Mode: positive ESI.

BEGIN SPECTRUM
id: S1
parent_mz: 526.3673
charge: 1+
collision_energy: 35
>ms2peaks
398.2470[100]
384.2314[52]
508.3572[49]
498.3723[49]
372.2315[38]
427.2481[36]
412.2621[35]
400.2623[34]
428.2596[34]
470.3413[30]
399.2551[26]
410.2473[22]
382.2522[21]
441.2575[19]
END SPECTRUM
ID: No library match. Candidate ion formulas, none certain: C36H48NO2+ (76% of fragment height). Under C36H48NO2+: fragment formulas: 508.3572 C36H46NO+, 498.3723 C35H48NO+, 470.3413 C33H44NO+, 428.2596 C29H34NO2+, 412.2621 C29H34NO+, 410.2473 C29H32NO+, 400.2623 C28H34NO+, 398.2470 C28H32NO+, 384.2314 C27H30NO+, 382.2522 C28H32N+, 372.2315 C26H30NO+. Precursor loses H2O to 508.3572, CO to 498.3723. Elutes at 5236 s.

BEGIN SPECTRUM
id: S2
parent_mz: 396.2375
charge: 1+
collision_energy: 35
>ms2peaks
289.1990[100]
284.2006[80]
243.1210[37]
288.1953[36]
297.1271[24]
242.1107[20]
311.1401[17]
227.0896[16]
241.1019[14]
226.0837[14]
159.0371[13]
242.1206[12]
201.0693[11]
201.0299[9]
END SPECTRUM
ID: Composition C21H34NO6+; not identified further. This ion alone may not settle the call. Elutes at 5242 s.

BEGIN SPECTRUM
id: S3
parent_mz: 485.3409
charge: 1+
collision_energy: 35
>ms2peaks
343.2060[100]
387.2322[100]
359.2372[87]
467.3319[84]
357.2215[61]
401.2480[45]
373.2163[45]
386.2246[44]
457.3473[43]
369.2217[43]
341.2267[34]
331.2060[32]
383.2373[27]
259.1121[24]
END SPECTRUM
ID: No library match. Candidate ion formulas, none certain: C34H45O2+ (100% of fragment height); C26H49N2O4S+ (100% of fragment height). Under C34H45O2+: main product ions: 467.3319 C34H43O+, 457.3473 C33H45O+, 401.2480 C28H33O2+, 387.2322 C27H31O2+, 383.2373 C28H31O+, 373.2163 C26H29O2+, 369.2217 C27H29O+, 359.2372 C26H31O+, 357.2215 C26H29O+, 343.2060 C25H27O+, 341.2267 C26H29+, 331.2060 C24H27O+, 259.1121 C19H15O+. Precursor loses H2O to 467.3319, CO to 457.3473. Elutes at 5248 s.

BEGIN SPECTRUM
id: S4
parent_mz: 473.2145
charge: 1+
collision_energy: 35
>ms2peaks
413.1940[100] <C22H30NaO6+ (loss of C2H4O2)>
455.2056[41] <C24H32NaO7+ (loss of H2O)>
353.1727[35] <C20H26NaO4+>
383.1837[30]
381.2416[20]
340.2040[19] <C22H28O3+•>
315.1955[18] <C20H27O3+>
311.2014[18] <C21H27O2+>
296.1773[17] <C20H24O2+•>
297.1852[16] <C20H25O2+>
339.1966[16] <C22H27O3+>
273.1490[15] <C17H21O3+>
314.1878[15] <C20H26O3+•>
193.1223[15] <C12H17O2+>
END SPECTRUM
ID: Likely formula C24H34O8 ([M+Na]+, ion C24H34NaO8+). Elutes at 5265 s.

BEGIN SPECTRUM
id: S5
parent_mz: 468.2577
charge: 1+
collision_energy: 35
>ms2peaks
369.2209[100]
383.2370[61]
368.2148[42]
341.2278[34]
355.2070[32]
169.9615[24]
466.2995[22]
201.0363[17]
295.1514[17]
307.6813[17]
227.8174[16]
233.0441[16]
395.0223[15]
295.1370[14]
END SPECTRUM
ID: Ion formula probably C24H38NO8+. This ion alone may not settle the call. Much of the strong signal is not assigned to this ion. Elutes at 5268 s.

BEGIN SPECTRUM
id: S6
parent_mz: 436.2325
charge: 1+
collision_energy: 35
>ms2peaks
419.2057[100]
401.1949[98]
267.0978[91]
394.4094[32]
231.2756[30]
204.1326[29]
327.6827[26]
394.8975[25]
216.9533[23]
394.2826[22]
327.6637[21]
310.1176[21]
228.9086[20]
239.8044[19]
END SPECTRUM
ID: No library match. No formula scored well. Precursor loses NH3 to 419.2057, H2O + NH3 to 401.1949. Elutes at 5276 s.

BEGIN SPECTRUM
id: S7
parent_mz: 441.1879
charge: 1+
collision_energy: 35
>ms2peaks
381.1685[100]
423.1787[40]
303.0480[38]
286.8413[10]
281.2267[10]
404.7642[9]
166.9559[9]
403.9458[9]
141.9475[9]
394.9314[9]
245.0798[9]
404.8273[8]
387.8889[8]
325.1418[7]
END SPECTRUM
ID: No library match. Candidate ion formulas, none certain: C23H30NaO7+ (44% of fragment height). Precursor loses H2O to 423.1787, C2H4O2 to 381.1685. Elutes at 5292 s.

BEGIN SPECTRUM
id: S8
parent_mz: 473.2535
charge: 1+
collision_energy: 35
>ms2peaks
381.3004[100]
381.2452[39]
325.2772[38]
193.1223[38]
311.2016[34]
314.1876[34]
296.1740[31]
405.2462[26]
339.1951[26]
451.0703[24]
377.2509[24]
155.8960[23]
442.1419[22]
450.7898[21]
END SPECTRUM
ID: Ion formula probably C27H37O7+. Much of the strong signal is not assigned to this ion. Elutes at 5299 s.

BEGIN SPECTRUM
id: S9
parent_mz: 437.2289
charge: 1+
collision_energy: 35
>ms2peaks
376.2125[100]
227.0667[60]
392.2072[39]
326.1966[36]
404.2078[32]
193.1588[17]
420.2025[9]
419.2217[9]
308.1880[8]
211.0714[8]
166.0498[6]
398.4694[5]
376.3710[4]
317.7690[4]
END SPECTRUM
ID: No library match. Candidate ion formulas, none certain: C22H33N2O7+ (71% of fragment height). If right, neutral C22H32N2O7, [M+H]+. Under C22H33N2O7+: main product ions: 420.2025 C22H30NO7+, 392.2072 C21H30NO6+, 376.2125 C21H30NO5+, 326.1966 C17H28NO5+, 227.0667 C9H11N2O5+, 211.0714 C9H11N2O4+, 193.1588 C13H21O+, 166.0498 C8H8NO3+. Precursor loses CH3NO to 392.2072. Elutes at 5307 s.

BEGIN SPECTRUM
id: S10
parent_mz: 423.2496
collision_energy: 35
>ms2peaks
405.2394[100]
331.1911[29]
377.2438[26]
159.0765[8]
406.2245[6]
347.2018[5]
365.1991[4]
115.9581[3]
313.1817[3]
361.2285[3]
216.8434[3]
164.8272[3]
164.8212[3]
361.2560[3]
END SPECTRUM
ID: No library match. Candidate ion formulas, none certain: C22H35N2O6+ (55% of fragment height). If right, neutral C22H34N2O6, [M+H]+. Under C22H35N2O6+: assigned ions: 405.2394 C22H33N2O5+, 377.2438 C21H33N2O4+, 331.1911 C20H27O4+, 159.0765 C6H11N2O3+. Precursor loses H2O to 405.2394, CH2O2 to 377.2438. Elutes at 5317 s.

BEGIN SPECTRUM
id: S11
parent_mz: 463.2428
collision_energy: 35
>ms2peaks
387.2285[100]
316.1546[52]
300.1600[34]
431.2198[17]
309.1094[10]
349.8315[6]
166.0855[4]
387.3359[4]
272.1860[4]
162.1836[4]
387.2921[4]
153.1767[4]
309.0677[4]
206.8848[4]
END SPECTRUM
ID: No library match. Candidate ion formulas, none certain: C24H35N2O7+ (50% of fragment height). Elutes at 5321 s.

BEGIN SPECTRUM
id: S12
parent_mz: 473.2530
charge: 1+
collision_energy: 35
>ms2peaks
340.2038[100] <C22H28O3+•>
296.1774[91] <C20H24O2+•>
381.2430[90] <C25H33O3+ (loss of C2H4O4)>
315.1960[87] <C20H27O3+>
314.1882[86] <C20H26O3+•>
339.1959[77] <C22H27O3+>
368.2354[70] <C24H32O3+•>
311.2011[70] <C21H27O2+>
297.1850[66] <C20H25O2+>
193.1224[66] <C12H17O2+>
245.1175[61] <C15H17O3+>
367.2274[59] <C24H31O3+>
347.2367[57] <C25H31O+>
273.1489[50] <C17H21O3+>
END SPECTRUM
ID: Ion formula probably C27H37O7+. Elutes at 5328 s.

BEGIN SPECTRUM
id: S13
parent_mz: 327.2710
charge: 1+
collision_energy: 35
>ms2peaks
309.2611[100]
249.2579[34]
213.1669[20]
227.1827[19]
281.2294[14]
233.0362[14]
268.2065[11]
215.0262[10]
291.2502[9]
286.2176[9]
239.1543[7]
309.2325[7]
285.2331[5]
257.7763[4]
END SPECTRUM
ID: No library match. Candidate ion formulas, none certain: C20H39OS+ (52% of fragment height). Precursor loses H2O to 309.2611, C2H6O to 281.2294. Elutes at 5339 s.

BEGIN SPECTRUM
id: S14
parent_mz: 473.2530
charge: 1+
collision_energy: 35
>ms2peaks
403.2272[100]
329.1749[78] <C20H25O4+>
421.2380[36]
437.2332[29] <C27H33O5+ (loss of 2 H2O)>
311.1645[17] <C20H23O3+>
419.2220[13] <C27H31O4+ (loss of 3 H2O)>
301.1801[11] <C19H25O3+>
391.2269[8] <C26H31O3+ (loss of CH6O4)>
393.2435[8] <C26H33O3+ (loss of CH4O4)>
193.1223[6] <C12H17O2+>
373.2183[4]
283.1692[3]
409.2355[3]
287.1638[3]
END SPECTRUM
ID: Ion formula probably C27H37O7+. Elutes at 5431 s.

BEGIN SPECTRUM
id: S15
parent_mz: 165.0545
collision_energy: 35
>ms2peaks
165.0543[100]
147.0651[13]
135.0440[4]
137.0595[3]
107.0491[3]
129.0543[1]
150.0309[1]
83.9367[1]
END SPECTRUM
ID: Ion formula probably C9H9O3+. Elutes at 5442 s.

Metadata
Listed for the study as a whole: Petroselinum crispum, blank sample
Instrument: LTQ-FT (Thermo Fisher Scientific)
Sample metadata: organism: Petroselinum crispum; treatment: cultivation shelf grown; tissue: root; cultivar: Paramount
Project: LC-MS analysis of parsley
Accession: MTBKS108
